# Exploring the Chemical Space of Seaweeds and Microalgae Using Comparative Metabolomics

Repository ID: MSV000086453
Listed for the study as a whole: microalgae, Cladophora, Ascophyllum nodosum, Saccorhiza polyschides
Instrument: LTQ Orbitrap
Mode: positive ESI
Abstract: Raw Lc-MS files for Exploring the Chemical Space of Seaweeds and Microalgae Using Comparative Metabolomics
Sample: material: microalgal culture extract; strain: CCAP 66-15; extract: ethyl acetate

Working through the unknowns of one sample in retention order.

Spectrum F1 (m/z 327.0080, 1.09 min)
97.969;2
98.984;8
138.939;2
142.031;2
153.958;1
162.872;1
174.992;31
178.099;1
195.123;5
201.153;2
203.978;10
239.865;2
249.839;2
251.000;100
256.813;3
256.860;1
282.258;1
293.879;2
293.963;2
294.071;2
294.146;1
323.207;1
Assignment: Best ion formula, uncertain: C9H19Cl3O4P+. The call may need more than this one scan.
Ranked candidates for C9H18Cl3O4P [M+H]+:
Tris(1-chloro-2-propyl)phosphate, CC(CCl)OP(=O)(OC(C)CCl)OC(C)CCl 19%
none of these 81%

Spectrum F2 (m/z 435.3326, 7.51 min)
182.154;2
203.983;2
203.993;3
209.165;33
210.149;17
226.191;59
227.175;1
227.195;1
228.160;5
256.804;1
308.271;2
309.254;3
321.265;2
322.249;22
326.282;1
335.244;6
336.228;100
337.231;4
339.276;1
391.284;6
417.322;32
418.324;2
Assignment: Best ion formula, uncertain: C24H43N4O3+. Another ion of the same compound would help confirm this.
Assigned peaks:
417.322 = C24H41N4O2+
336.228 = C18H30N3O3+
335.244 = C18H31N4O2+
322.249 = C18H32N3O2+
228.160 = C12H22NO3+
226.191 = C12H24N3O+
210.149 = C12H20NO2+
209.165 = C12H21N2O+

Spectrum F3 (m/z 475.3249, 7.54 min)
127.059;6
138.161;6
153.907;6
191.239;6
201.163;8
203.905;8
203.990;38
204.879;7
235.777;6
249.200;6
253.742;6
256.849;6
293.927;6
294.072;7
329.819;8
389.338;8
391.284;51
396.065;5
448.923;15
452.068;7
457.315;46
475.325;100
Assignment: Ion formula C24H44N4NaO4+; adduct and structure open. This scan alone may not settle the call.

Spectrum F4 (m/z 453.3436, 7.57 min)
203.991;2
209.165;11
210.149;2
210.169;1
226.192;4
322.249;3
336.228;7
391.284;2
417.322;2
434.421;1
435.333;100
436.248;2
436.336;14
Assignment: [M+H]+ of C24H44N4O4; best candidate, uncertain: O=C1CCCCC(=O)NCCCCCCNC(=O)CCCCC(=O)NCCCCCCN1.
Assigned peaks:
435.333 = C24H43N4O3+
336.228 = C18H30N3O3+
226.192 = C12H24N3O+
209.165 = C12H21N2O+
Ranked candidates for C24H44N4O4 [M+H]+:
O=C1CCCCC(=O)NCCCCCCNC(=O)CCCCC(=O)NCCCCCCN1 64%
O=C1CCCCCNC(=O)CCCCCNC(=O)CCCCCNC(=O)CCCCCN1 8%
none of these 28%

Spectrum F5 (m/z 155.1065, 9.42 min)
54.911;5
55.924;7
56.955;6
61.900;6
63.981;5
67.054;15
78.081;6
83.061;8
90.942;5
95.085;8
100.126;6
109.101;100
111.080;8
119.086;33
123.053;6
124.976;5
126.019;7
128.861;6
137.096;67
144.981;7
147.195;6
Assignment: Best ion formula, uncertain: C9H15O2+. May be an in-source fragment.
Assigned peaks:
137.096 = C9H13O+
119.086 = C9H11+
111.080 = C7H11O+
109.101 = C8H13+
95.085 = C7H11+
67.054 = C5H7+

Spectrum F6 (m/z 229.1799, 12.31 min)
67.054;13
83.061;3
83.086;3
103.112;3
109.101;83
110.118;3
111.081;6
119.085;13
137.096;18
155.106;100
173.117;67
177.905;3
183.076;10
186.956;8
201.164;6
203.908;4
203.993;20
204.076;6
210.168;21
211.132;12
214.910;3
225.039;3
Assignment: C13H25O3+; most likely C13H24O3 as [M+H]+. No structure assigned.
Assigned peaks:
173.117 = C9H17O3+
155.106 = C9H15O2+
119.085 = C9H11+
111.081 = C7H11O+
109.101 = C8H13+
67.054 = C5H7+

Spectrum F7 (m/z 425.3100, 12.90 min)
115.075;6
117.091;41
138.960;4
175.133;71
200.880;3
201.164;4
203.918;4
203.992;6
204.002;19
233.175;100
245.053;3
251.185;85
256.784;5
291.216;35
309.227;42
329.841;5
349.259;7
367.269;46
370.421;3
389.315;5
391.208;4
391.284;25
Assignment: [M+H]+ of C21H44O8; a weak lead is PPG (7), CC(O)COC(C)COC(C)COC(C)COC(C)COC(C)COC(C)CO or something close to it.
Assigned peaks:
367.269 = C18H39O7+
349.259 = C18H37O6+
309.227 = C15H33O6+
291.216 = C15H31O5+
251.185 = C12H27O5+
233.175 = C12H25O4+
201.164 = C15H21+
175.133 = C9H19O3+
117.091 = C6H13O2+
115.075 = C6H11O2+
Ranked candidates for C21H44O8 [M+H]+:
PPG (7), CC(O)COC(C)COC(C)COC(C)COC(C)COC(C)COC(C)CO 11%
OCCCOCCCOCCCOCCCOCCCOCCCOCCCO 4%
none of these 85%

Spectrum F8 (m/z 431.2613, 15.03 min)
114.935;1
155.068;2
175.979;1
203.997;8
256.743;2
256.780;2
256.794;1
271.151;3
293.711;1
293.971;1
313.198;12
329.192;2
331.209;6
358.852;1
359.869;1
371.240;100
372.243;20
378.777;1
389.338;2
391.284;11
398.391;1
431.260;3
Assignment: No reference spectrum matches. Candidate ion formulas, none certain: C26H39O3S+, score 0.16. Losses from the precursor: C2H4O2 to 371.240.

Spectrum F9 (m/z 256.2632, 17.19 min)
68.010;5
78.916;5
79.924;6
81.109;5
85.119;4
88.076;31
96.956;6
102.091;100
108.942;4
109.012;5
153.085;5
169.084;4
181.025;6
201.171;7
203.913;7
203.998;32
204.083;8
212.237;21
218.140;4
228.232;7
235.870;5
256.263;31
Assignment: Ion formula C16H34NO+; adduct and structure open. This scan alone may not settle the call.
Assigned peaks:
256.263 = C16H34NO+ (precursor)
228.232 = C14H30NO+
212.237 = C14H30N+
102.091 = C5H12NO+
88.076 = C4H10NO+
Ranked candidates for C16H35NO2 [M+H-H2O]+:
Lauryldiethanolamine, CCCCCCCCCCCCN(CCO)CCO 18%
none of these 82%

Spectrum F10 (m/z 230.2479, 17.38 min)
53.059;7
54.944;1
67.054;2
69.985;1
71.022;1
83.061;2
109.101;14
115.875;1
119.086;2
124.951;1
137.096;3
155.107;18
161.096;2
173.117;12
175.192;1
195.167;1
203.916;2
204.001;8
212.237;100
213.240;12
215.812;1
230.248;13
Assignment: C14H32NO+; most likely C14H31NO as [M+H]+. No structure assigned.
Assigned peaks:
230.248 = C14H32NO+ (precursor)
212.237 = C14H30N+
109.101 = C8H13+

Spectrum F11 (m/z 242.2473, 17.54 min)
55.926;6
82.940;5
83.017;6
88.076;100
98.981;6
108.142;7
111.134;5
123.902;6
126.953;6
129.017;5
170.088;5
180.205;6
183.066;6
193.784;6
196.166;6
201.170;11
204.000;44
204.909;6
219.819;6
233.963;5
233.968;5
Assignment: Best ion formula, uncertain: C15H32NO+. May be an in-source fragment.
Assigned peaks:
88.076 = C4H10NO+

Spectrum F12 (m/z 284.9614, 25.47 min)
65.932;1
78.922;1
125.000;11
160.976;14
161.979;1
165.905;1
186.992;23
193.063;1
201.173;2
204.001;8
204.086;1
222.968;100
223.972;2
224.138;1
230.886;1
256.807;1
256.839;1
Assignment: [M+H]+ of C6H12Cl3O4P; a weak lead is Tris(2-chloroethyl) phosphate, O=P(OCCCl)(OCCCl)OCCCl or something close to it.
Ranked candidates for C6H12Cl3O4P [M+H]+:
Tris(2-chloroethyl) phosphate, O=P(OCCCl)(OCCCl)OCCCl 43%
none of these 57%

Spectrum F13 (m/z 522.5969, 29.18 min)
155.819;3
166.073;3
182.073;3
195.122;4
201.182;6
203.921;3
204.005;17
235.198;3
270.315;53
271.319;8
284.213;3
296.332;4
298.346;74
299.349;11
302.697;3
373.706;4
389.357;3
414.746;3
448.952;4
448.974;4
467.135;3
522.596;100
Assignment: Best ion formula, uncertain: C36H76N+. The call may need more than this one scan.
Assigned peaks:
522.596 = C36H76N+ (precursor)
298.346 = C20H44N+
270.315 = C18H40N+

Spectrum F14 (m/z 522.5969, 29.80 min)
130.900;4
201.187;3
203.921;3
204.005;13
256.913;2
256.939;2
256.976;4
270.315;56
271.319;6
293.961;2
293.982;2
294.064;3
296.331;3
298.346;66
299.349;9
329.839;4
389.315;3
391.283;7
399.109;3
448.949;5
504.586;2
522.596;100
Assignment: Best ion formula, uncertain: C36H76N+. The call may need more than this one scan.
Assigned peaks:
522.596 = C36H76N+ (precursor)
298.346 = C20H44N+
296.331 = C20H42N+
270.315 = C18H40N+

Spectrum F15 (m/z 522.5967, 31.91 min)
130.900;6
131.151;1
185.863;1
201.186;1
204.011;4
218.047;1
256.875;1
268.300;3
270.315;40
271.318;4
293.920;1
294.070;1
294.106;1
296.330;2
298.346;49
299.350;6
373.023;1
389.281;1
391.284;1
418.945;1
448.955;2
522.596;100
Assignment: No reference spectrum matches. Candidate ion formulas, none certain: C36H76N+, score 0.61. If C36H76N+: fragments: 298.346 C20H44N+, 270.315 C18H40N+, 268.300 C18H38N+.

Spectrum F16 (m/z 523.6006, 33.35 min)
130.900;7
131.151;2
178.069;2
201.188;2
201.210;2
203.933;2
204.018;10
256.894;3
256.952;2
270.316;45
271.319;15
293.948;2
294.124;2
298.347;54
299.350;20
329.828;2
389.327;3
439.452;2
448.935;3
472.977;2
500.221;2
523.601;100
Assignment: [M]+ of C36H76N; a weak lead is hexadecyl-dimethyl-octadecylazanium, CCCCCCCCCCCCCCCCCC[N+](C)(C)CCCCCCCCCCCCCCCC or something close to it. What was isolated is the M+1 isotope of that ion.

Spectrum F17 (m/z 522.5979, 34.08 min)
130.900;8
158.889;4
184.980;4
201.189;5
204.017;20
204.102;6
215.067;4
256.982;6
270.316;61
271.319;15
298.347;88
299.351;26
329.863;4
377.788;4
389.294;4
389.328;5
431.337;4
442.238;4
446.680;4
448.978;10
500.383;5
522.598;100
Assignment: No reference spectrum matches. Candidate ion formulas, none certain: C36H76N+, score 0.21.

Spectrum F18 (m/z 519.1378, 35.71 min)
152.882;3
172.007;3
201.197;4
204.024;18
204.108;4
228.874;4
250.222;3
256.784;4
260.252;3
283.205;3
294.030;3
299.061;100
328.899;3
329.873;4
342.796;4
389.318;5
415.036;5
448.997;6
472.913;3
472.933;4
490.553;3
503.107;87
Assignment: Likely siloxane background ion.

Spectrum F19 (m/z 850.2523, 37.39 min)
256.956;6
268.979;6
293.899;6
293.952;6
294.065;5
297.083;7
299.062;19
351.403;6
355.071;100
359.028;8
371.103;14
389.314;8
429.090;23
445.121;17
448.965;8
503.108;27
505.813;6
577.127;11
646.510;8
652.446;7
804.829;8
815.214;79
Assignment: Likely siloxane background ion.
